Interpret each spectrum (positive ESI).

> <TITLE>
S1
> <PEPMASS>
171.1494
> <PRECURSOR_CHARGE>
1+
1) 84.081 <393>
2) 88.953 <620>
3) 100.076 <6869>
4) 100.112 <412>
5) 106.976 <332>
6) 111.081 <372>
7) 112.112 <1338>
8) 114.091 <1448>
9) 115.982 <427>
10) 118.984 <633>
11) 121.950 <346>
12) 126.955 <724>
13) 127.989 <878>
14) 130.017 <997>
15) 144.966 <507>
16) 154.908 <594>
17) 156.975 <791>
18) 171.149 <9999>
C9H19N2O+; most likely C9H18N2O as [M+H]+. No structure assigned. RT = 0.3 min

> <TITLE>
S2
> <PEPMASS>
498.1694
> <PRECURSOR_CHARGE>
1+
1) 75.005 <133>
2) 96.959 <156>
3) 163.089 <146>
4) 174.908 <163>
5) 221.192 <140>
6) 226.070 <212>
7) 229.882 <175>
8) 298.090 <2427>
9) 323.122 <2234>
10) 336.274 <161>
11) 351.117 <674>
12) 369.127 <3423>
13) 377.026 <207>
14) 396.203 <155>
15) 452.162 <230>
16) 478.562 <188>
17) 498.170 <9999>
Likely (anNAM)-Ae, CC(=O)NC1C2OCC(O2)C(O)C1OC(C)C(=O)NC(C)C(=O)NC(CCC(=O)O)C(=O)O or a close isomer (C19H29N3O11, [M+Na]+). Class: Carboxylic acids and derivatives. RT = 2.6 min.
Possible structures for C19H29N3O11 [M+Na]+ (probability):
(anNAM)-Ae, CC(=O)NC1C2OCC(O2)C(O)C1OC(C)C(=O)NC(C)C(=O)NC(CCC(=O)O)C(=O)O, p=84%
none of these, p=16%

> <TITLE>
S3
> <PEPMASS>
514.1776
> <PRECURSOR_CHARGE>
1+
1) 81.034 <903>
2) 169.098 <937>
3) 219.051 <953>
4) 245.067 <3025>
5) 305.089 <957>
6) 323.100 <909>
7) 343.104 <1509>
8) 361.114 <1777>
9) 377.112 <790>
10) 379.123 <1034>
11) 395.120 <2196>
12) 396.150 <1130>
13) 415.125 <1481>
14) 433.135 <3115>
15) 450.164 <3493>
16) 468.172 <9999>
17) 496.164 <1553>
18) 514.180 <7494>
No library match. No confident formula. Losses from the precursor: CH2O2 to 468.172. By mass alone: 81.034 C5H5O+. RT = 2.4 min

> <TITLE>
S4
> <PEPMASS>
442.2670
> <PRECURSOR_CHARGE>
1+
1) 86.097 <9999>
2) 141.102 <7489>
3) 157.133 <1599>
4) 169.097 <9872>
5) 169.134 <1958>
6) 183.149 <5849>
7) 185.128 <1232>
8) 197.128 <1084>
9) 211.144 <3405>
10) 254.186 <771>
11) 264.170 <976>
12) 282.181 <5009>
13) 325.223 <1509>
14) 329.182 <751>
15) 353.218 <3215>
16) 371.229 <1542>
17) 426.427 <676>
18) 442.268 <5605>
C20H36N5O6+; most likely C20H35N5O6 as [M+H]+. No structure assigned. A better scan would help confirm this. RT = 2.7 min.
Possible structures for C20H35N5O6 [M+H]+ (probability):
CC(NC(=O)C(NC(=O)CNC(=O)C1CCCN1C(=O)C(N)C(C)C)C(C)C)C(=O)O (in silico), p=13%
none of these, p=87%

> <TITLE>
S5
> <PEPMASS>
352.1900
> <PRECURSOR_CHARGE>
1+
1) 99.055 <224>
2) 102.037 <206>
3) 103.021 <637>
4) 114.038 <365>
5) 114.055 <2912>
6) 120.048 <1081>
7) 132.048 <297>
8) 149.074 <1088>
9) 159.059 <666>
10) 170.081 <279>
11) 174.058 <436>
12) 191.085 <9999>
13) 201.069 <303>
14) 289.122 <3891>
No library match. Tentative formulas, best first: C14H30N3O5S+, score 0.47. By mass alone: 114.055 C5H8NO2+. RT = 2.7 min

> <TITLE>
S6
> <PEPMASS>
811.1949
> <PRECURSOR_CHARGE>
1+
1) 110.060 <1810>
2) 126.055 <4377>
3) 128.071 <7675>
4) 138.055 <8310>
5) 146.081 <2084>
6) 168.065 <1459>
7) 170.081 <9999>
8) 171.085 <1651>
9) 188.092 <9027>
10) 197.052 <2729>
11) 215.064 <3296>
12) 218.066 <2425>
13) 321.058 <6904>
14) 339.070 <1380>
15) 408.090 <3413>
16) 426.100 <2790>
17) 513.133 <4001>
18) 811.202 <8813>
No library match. No confident formula. By mass alone: 170.081 C8H12NO3+, 168.065 C8H10NO3+, 146.081 C6H12NO3+, 138.055 C7H8NO2+, 128.071 C6H10NO2+, 126.055 C6H8NO2+, 110.060 C6H8NO+. RT = 2.7 min

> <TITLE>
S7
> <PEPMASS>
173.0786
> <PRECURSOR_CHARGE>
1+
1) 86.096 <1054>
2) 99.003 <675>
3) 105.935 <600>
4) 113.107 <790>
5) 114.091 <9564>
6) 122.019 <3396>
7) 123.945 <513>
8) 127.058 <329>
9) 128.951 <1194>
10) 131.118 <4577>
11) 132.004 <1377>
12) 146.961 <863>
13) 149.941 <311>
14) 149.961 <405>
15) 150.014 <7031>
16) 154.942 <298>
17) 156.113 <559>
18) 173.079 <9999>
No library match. No confident formula. RT = 0.6 min

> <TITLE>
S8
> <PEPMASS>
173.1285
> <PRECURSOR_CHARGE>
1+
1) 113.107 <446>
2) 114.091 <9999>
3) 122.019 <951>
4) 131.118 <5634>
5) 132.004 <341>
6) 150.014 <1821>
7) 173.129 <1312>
Likely N-(4-acetamidobutyl)acetamide, CC(=O)NCCCCNC(C)=O (C8H16N2O2, [M+H]+). RT = 0.7 min.
Possible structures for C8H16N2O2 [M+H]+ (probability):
N-(4-acetamidobutyl)acetamide, CC(=O)NCCCCNC(C)=O, p=75%
none of these, p=25%

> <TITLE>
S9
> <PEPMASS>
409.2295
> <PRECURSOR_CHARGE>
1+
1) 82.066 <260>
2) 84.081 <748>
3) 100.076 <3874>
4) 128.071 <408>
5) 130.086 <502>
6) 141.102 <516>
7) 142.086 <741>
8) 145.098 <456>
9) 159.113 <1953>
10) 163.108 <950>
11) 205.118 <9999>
Best ion formula, uncertain: C16H33N4O8+. Another ion of the same compound would help confirm this. RT = 0.4 min

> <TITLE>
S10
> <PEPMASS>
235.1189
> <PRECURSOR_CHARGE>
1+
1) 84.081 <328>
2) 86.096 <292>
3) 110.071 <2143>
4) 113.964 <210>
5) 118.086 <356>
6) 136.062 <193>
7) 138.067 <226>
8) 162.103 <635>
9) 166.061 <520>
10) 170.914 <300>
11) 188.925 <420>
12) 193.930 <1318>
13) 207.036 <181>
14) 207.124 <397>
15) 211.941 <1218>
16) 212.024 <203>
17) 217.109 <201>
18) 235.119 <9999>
Likely Cyclo(his-pro), O=C1C(Cc2cnc[nH]2)N=C(O)C2CCCN12 (C11H14N4O2, [M+H]+). Class: Carboxylic acids and derivatives. RT = 0.5 min.
Possible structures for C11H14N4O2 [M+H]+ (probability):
Cyclo(his-pro), O=C1C(Cc2cnc[nH]2)N=C(O)C2CCCN12, p=73%
none of these, p=27%

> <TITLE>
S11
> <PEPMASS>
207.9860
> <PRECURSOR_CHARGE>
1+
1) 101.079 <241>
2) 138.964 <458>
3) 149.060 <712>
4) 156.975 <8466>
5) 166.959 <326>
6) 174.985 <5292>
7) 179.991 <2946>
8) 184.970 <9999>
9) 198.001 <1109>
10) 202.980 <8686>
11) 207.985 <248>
Likely inorganic or metal-containing ion. RT = 0.3 min

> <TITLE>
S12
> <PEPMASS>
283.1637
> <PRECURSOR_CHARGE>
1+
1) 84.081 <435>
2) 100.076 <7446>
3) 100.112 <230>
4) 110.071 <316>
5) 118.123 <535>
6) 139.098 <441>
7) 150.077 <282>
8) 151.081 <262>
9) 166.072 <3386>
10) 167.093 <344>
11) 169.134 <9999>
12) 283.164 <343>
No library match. No confident formula. By mass alone: 169.134 C9H17N2O+, 166.072 C6H8N5O+, 118.123 C6H16NO+, 100.076 C5H10NO+. RT = 0.5 min

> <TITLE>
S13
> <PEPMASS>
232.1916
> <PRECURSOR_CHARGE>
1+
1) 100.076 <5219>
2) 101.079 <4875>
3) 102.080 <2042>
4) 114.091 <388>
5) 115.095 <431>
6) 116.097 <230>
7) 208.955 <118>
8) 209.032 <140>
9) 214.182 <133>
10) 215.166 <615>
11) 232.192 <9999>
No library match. No confident formula. Losses from the precursor: NH3 to 215.166. By mass alone: 114.091 C6H12NO+, 100.076 C5H10NO+. RT = 0.5 min

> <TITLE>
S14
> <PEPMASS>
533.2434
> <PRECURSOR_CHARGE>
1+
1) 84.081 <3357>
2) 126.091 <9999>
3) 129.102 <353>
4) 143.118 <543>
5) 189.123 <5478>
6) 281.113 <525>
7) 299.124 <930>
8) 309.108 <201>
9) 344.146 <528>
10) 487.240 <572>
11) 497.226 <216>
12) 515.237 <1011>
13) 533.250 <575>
C22H37N4O11+; most likely C22H36N4O11 as [M+H]+. No structure assigned. A better scan would help confirm this. RT = 2.7 min.
Possible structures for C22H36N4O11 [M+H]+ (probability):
CC(=O)NCCCCC(NC(=O)CC(O)(CC(=O)NC(CCCCNC(C)=O)C(=O)O)C(=O)O)C(=O)O (in silico), p=13%
none of these, p=87%

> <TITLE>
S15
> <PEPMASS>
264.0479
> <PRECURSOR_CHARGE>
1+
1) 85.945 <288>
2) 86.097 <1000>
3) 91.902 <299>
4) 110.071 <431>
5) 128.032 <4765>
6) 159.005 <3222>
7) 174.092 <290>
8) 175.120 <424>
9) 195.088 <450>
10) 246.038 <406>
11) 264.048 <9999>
Tentatively N-(2,3-Dihydroxybenzoyl)-serine, O=C(NC(CO)C(=O)O)c1cccc(O)c1O (C10H11NO6, [M+Na]+). RT = 2.0 min.
Possible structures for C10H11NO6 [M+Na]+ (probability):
N-(2,3-Dihydroxybenzoyl)-serine, O=C(NC(CO)C(=O)O)c1cccc(O)c1O, p=56%
2-[(2,6-dihydroxybenzoyl)amino]-3-hydroxypropanoic acid, O=C(NC(CO)C(=O)O)c1c(O)cccc1O, p=7%
2-[(3,4-dihydroxybenzoyl)amino]-3-hydroxypropanoic acid, O=C(NC(CO)C(=O)O)c1ccc(O)c(O)c1, p=3%
none of these, p=34%

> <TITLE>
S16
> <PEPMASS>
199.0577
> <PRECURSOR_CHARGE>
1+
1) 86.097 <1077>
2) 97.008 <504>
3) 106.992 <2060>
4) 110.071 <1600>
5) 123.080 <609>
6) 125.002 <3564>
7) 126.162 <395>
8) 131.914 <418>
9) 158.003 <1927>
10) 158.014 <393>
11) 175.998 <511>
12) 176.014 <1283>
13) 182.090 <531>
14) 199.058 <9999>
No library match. No confident formula. RT = 2.2 min

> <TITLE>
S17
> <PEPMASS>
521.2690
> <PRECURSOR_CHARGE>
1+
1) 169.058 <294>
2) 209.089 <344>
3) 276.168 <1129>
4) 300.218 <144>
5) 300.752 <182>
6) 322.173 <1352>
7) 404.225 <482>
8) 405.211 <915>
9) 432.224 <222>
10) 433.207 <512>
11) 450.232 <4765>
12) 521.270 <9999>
C22H38N6NaO7+; most likely C22H38N6O7 as [M+Na]+. No structure assigned. Another ion of the same compound would help confirm this. RT = 2.7 min

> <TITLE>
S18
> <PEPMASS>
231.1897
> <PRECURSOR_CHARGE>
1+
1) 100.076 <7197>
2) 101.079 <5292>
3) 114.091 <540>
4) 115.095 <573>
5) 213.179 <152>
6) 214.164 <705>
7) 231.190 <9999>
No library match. No confident formula. RT = 0.4 min

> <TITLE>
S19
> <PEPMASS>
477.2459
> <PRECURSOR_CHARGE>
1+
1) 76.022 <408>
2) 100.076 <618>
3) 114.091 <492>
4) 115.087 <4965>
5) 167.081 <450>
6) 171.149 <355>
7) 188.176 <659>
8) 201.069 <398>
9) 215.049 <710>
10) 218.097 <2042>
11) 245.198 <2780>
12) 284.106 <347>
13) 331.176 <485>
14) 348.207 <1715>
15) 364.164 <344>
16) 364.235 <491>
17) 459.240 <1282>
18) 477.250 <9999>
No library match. Tentative formulas, best first: C22H33N6O6+, score 0.12. By mass alone: 167.081 C8H11N2O2+, 115.087 C5H11N2O+, 114.091 C6H12NO+, 100.076 C5H10NO+. RT = 0.5 min

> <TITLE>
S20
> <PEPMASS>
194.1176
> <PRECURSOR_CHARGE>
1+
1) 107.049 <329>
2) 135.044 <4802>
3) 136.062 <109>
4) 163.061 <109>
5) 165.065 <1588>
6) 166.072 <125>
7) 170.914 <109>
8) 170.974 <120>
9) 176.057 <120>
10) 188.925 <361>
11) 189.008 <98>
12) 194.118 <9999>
The ion is C11H16NO2+. A better scan would help confirm this. RT = 0.7 min

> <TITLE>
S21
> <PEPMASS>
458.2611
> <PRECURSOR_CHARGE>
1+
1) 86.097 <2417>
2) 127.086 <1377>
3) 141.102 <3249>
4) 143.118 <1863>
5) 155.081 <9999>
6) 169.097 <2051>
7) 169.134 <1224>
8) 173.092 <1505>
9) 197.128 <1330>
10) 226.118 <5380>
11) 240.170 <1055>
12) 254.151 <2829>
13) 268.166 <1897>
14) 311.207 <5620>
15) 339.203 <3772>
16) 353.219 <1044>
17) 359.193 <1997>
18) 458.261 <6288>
C20H36N5O7+; most likely C20H35N5O7 as [M+H]+. No structure assigned. Class: Polypeptides. RT = 2.6 min

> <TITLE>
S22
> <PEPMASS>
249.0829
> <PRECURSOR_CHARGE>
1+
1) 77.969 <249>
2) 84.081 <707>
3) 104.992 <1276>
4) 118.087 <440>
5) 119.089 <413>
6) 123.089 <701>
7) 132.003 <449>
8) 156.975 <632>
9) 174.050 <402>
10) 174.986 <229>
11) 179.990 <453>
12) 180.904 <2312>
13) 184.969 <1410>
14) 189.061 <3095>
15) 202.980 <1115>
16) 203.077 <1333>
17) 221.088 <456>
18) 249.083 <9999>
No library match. No confident formula. Losses from the precursor: CO to 221.088, CH2O2 to 203.077, C2H4O2 to 189.061, C2H5NO2 to 174.050. By mass alone: 118.087 C5H12NO2+, 84.081 C5H10N+. Possible markers: 84.081 (lysine or pipecolate immonium). RT = 0.3 min

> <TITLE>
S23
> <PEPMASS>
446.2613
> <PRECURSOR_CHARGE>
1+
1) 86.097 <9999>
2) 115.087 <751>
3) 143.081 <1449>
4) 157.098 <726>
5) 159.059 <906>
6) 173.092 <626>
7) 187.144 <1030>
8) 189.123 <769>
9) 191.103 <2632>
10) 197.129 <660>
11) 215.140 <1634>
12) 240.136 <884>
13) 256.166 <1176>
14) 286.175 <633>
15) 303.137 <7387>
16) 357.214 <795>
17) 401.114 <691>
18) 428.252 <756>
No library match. No confident formula. By mass alone: 173.092 C7H13N2O3+, 157.098 C7H13N2O2+, 143.081 C6H11N2O2+, 115.087 C5H11N2O+, 86.097 C5H12N+. Possible markers: 86.097 (leucine or isoleucine immonium). RT = 2.6 min

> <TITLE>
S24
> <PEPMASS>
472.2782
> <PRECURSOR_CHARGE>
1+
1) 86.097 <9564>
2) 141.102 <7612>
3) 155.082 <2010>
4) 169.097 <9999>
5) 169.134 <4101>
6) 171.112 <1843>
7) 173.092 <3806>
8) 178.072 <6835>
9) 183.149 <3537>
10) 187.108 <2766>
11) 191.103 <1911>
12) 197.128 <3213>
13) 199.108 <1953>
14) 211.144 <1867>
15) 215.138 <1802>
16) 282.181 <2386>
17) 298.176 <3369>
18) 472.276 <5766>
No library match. Tentative formulas, best first: C21H38N5O7+, score 0.09. By mass alone: 173.092 C7H13N2O3+, 169.134 C9H17N2O+, 169.097 C8H13N2O2+, 155.082 C7H11N2O2+, 141.102 C7H13N2O+, 86.097 C5H12N+. Possible markers: 86.097 (leucine or isoleucine immonium). RT = 2.7 min

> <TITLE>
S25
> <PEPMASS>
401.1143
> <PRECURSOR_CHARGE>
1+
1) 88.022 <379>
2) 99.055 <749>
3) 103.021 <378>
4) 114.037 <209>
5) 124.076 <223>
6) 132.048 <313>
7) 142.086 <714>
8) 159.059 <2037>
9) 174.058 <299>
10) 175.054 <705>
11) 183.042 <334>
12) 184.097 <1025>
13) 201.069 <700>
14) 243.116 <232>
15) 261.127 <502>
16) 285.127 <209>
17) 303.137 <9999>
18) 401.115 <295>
Likely S-acetylphosphopantotheine, CC(=O)SCCNC(=O)CCNC(=O)C(O)C(C)(C)COP(=O)(O)O (C13H25N2O8PS, [M+H]+). Class: Carboxylic acids and derivatives. RT = 2.6 min.
Possible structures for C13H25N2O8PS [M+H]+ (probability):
S-acetylphosphopantotheine, CC(=O)SCCNC(=O)CCNC(=O)C(O)C(C)(C)COP(=O)(O)O, p=70%
none of these, p=30%

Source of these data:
Organism: Escherichia coli
Acquired on: Q Exactive
Preparation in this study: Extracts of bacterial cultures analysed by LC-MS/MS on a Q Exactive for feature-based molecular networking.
Sample metadata: strain: Nissle
Data set: LC-MS viewer Example Data E. coli Nissel
